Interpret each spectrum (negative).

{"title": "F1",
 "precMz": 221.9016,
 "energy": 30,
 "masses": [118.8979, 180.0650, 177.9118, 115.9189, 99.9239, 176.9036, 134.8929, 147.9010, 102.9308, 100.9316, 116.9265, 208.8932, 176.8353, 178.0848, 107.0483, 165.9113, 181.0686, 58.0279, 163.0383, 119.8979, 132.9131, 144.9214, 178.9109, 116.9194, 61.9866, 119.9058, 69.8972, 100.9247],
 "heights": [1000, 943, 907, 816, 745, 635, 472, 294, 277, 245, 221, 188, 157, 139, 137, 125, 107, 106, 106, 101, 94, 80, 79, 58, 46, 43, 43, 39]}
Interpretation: Likely inorganic or metal-containing ion. Elutes at 8.5 min.

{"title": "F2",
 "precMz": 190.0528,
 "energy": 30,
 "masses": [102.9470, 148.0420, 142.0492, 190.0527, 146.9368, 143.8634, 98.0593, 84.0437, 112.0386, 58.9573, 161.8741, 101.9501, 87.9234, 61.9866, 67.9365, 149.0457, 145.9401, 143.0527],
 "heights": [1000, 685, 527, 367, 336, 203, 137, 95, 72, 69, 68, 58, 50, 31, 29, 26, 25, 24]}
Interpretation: Best ion formula, uncertain: C7H12NO3S-. A better scan would help confirm this. Much of the strong signal is not assigned to this ion. Elutes at 8.5 min.

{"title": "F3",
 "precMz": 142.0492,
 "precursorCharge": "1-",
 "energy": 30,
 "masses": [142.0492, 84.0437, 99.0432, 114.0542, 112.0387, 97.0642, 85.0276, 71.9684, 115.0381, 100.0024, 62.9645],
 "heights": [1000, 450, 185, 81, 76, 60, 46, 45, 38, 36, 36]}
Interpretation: Precursor loses CO to 114.0542, CH2O to 112.0387, HNCO to 99.0432. Elutes at 8.5 min.

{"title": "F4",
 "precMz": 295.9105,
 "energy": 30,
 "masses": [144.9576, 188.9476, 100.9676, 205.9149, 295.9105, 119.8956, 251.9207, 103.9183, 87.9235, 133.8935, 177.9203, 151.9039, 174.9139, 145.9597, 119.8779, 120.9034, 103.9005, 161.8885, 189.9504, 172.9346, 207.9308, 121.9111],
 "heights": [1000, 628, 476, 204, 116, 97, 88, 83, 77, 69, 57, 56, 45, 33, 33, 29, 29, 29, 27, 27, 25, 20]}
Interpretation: Likely inorganic or metal-containing ion. Elutes at 8.6 min.

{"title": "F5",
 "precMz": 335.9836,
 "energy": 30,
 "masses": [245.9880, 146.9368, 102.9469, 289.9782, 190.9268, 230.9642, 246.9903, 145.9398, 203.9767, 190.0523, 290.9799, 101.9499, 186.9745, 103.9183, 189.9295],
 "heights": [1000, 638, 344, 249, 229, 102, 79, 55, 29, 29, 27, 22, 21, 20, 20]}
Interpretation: Likely inorganic or metal-containing ion. Elutes at 8.5 min.

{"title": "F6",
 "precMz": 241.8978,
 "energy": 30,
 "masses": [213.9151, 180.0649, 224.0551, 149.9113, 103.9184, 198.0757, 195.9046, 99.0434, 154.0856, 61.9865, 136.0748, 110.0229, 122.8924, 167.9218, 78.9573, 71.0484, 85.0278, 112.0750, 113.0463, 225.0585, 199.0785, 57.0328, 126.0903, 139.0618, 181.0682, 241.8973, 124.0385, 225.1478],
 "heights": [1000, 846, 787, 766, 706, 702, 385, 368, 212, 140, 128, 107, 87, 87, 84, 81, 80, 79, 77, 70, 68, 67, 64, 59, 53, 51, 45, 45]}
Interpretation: Likely inorganic or metal-containing ion. A better scan would help confirm this. The spectrum may be mixed. Elutes at 8.5 min.

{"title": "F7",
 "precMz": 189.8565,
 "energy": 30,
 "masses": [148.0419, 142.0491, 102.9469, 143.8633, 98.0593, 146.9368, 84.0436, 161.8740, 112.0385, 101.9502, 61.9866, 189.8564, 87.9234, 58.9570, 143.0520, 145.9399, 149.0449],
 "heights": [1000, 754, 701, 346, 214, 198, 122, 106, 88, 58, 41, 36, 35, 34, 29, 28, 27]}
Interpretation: Likely inorganic or metal-containing ion. A better scan would help confirm this. The spectrum may be mixed. Elutes at 8.6 min.

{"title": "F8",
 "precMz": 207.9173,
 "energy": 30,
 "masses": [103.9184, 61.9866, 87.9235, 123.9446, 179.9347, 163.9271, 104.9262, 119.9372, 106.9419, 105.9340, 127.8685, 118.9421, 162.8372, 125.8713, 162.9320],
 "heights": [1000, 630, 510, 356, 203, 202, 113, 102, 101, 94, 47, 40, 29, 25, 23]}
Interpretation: Likely inorganic or metal-containing ion. The spectrum may be mixed. Elutes at 8.5 min.

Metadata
Species: Homo sapiens
Genotype: SIRT3 knockdown (shSIRT3)
Strain: RKO
Treatment: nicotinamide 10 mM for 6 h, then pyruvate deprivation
Material: colorectal cancer cells
Method: negative mode, HSS T3 reversed phase
Time: 72 h pyruvate deprivation
Study: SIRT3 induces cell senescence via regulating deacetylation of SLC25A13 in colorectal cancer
